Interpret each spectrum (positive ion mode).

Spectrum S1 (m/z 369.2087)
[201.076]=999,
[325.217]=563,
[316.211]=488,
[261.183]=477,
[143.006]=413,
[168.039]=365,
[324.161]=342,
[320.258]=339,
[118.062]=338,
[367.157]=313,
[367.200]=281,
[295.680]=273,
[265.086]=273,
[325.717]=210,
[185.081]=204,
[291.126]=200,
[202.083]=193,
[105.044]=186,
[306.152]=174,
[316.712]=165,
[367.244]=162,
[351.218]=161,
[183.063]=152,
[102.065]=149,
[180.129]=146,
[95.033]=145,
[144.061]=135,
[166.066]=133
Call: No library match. No confident formula. Neutral losses: CO2 to 325.217. Fragments with one fitting formula: 168.039 C6H6N3O3+, 105.044 C6H5N2+. Retention 189 s.

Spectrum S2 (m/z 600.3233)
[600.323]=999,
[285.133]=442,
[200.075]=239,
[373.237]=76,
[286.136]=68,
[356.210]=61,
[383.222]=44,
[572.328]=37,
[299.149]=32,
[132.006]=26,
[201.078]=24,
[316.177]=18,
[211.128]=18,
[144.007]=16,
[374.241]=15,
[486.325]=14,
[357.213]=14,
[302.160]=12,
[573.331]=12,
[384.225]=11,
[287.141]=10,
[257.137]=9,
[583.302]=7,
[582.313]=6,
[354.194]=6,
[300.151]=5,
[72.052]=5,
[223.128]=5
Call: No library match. No confident formula. Retention 172 s.

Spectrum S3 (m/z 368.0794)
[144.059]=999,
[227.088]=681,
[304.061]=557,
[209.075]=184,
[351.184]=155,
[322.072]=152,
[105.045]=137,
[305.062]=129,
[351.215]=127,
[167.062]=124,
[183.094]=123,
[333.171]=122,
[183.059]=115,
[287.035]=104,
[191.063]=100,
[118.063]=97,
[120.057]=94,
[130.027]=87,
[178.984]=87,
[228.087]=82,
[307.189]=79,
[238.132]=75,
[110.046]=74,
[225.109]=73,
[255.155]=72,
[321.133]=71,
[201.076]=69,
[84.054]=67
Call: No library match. No confident formula. Fragments with one fitting formula: 105.045 C6H5N2+. Retention 174 s.

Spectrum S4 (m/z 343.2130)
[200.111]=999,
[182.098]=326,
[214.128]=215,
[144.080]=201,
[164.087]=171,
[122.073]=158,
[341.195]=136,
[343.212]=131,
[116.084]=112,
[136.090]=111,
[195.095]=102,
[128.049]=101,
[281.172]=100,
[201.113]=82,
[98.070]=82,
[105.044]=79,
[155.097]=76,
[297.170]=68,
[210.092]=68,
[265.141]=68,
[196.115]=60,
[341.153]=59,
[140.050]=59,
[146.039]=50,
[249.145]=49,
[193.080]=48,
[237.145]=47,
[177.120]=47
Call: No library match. No confident formula. Fragments with one fitting formula: 144.080 C10H10N+, 128.049 C9H6N+, 105.044 C6H5N2+. Retention 165 s.

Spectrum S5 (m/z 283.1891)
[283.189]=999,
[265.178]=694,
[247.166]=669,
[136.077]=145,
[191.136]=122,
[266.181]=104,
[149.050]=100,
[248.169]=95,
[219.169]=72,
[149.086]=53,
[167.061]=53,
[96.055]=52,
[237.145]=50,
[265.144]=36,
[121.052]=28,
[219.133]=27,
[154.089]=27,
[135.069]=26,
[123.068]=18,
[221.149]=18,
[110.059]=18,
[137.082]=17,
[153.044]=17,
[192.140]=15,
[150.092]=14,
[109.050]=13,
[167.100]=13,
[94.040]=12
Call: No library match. Ranked ion formulas (unconfirmed): C12H23N6O2+ 0.44. Neutral losses: H2O to 265.178. Fragments with one fitting formula: 96.055 C4H6N3+. Retention 164 s.

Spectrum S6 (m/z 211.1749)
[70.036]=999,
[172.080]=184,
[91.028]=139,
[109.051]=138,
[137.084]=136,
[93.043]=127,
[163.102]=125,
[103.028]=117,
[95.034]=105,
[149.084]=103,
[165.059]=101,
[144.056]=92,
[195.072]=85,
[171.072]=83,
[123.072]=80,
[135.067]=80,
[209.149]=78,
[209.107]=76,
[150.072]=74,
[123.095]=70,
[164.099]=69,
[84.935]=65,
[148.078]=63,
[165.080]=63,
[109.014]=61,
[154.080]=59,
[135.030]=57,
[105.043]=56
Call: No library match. No confident formula. Retention 180 s.

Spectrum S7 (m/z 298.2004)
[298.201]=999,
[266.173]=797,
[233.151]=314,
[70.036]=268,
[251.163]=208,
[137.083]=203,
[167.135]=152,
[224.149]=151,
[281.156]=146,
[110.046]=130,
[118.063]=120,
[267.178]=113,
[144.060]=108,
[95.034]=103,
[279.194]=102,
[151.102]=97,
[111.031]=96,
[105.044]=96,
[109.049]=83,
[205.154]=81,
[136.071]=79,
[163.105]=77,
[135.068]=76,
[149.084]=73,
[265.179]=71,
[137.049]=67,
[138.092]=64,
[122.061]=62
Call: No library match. No confident formula. Neutral losses: CH4O to 266.173. Fragments with one fitting formula: 138.092 C8H12NO+, 109.049 C3H9O4+, 105.044 C6H5N2+. Retention 185 s.

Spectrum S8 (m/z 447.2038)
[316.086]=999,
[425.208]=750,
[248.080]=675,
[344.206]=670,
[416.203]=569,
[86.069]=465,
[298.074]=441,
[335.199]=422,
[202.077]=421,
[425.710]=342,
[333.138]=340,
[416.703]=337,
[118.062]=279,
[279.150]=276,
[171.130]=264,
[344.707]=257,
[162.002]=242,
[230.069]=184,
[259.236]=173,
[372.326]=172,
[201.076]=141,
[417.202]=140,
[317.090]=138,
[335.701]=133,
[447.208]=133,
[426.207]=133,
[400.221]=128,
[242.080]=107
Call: Best ion formula, uncertain: C25H27N4O4+. Retention 170 s.

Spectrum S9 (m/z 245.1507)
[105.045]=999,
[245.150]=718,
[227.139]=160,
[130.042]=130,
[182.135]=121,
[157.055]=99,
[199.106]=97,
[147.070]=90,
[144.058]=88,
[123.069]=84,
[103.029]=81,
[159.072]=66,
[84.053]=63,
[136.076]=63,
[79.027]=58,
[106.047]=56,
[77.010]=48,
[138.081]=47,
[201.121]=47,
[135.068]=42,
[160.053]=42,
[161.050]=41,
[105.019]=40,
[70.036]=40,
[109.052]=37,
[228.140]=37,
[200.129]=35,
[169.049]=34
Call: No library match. Ranked ion formulas (unconfirmed): C11H21N2O4+ 0.63. If right, neutral C11H20N2O4, [M+H]+. Assuming C11H21N2O4+: main product ions: 227.139 C11H19N2O3+, 136.076 C8H10NO+, 105.045 C6H5N2+. Neutral losses: H2O to 227.139. Retention 169 s.

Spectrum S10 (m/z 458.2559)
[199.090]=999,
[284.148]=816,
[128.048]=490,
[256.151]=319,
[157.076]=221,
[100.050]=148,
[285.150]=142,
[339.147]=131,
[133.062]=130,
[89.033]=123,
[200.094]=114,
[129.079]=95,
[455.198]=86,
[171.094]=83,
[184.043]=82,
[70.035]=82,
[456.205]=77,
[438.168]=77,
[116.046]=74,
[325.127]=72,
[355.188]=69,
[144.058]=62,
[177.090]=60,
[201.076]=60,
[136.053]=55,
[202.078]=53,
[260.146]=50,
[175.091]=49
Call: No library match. No confident formula. Fragments with one fitting formula: 157.076 C10H9N2+, 100.050 C3H6N3O+. Retention 167 s.

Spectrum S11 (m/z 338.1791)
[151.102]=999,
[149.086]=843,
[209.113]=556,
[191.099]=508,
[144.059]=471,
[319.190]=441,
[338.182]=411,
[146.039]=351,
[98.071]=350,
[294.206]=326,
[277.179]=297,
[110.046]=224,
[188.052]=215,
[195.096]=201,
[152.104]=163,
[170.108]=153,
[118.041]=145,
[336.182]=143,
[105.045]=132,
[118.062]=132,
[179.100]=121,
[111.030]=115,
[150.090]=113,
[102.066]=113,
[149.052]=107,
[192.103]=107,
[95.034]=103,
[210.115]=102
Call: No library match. No confident formula. Fragments with one fitting formula: 105.045 C6H5N2+, 102.066 C3H8N3O+, 98.071 C4H8N3+. Retention 184 s.

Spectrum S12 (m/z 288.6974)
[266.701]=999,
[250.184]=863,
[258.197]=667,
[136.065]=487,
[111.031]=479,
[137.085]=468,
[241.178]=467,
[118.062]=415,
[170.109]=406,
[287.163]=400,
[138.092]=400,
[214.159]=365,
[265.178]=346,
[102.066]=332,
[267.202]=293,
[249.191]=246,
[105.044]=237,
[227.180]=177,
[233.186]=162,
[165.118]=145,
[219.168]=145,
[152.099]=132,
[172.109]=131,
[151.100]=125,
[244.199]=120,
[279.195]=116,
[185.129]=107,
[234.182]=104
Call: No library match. No confident formula. Retention 192 s.

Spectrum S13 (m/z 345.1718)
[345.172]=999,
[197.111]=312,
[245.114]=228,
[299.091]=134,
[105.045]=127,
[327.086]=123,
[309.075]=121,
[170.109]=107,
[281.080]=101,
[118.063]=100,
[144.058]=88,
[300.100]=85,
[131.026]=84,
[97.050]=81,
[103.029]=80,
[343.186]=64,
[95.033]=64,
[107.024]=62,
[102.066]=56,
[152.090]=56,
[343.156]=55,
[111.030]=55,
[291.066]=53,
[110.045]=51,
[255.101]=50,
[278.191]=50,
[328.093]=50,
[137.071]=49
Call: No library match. No confident formula. Fragments with one fitting formula: 102.066 C3H8N3O+. Retention 184 s.

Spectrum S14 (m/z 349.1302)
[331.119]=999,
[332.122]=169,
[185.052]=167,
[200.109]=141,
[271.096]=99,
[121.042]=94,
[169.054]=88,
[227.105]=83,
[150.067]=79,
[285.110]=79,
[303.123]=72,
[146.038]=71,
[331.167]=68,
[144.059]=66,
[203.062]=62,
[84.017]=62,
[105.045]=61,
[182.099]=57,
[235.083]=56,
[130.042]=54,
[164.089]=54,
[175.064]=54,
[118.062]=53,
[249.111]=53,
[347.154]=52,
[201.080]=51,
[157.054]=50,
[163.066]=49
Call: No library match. No confident formula. Neutral losses: H2O to 331.119. Fragments with one fitting formula: 105.045 C6H5N2+. Retention 166 s.

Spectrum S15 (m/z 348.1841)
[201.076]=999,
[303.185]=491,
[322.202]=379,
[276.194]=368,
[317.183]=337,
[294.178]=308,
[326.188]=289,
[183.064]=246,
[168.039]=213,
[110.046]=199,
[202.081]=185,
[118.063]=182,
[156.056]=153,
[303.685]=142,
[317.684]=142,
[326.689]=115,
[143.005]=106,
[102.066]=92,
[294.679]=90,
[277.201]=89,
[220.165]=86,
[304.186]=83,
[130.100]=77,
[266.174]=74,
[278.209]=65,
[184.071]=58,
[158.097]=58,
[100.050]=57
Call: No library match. No confident formula. Fragments with one fitting formula: 158.097 C11H12N+, 102.066 C3H8N3O+, 100.050 C3H6N3O+. Retention 192 s.

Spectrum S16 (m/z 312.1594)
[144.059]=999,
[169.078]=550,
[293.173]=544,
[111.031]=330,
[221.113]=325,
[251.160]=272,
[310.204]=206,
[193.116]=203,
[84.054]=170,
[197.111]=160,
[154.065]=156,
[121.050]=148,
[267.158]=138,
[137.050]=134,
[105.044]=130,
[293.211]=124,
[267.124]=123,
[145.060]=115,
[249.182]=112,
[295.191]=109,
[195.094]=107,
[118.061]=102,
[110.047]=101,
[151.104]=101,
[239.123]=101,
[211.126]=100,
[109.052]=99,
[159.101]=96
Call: Best ion formula, uncertain: C19H22NO3+. This scan alone may not settle the call. Much of the strong signal is not assigned to this ion. Retention 183 s.

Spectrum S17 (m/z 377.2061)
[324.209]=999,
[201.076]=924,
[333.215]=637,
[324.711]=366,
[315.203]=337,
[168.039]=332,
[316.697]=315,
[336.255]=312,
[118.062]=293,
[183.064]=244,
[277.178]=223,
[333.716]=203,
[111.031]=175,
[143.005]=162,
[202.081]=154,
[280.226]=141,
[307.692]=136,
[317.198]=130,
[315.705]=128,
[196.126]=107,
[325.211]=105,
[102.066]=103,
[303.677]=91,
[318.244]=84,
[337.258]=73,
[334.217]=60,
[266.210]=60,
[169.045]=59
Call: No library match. No confident formula. Neutral losses: CO2 to 333.215. Fragments with one fitting formula: 102.066 C3H8N3O+. Retention 192 s.

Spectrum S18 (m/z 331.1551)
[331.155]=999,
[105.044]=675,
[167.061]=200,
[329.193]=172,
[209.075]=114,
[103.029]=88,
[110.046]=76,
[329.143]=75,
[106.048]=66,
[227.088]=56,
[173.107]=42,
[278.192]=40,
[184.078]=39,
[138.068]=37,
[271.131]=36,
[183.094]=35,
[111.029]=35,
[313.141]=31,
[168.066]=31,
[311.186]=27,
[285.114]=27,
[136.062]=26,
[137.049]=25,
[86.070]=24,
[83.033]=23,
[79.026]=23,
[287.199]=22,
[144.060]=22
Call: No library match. Ranked ion formulas (unconfirmed): C12H23N6O3S+ 0.47. Fragments with one fitting formula: 173.107 C11H13N2+, 105.044 C6H5N2+. Retention 167 s.

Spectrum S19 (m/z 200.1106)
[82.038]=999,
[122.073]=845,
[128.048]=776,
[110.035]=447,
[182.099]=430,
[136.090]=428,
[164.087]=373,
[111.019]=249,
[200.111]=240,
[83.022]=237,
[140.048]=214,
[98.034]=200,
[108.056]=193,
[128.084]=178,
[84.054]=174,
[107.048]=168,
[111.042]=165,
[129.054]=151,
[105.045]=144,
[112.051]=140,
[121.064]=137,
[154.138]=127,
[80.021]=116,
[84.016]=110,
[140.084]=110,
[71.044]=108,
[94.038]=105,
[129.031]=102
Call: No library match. No confident formula. Neutral losses: H2O to 182.099. Retention 177 s.

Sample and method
Study organism: Several mushrooms species
Instrument: impact HD
Study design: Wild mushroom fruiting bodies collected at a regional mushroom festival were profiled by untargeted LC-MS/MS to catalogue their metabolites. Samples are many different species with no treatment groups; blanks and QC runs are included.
Sample: material: mushroom fruiting body tissue; extract: methanol; setting: wild collected, mushroom festival, rural
Project: Mount Pisgah Mushrooms 2019 Samples
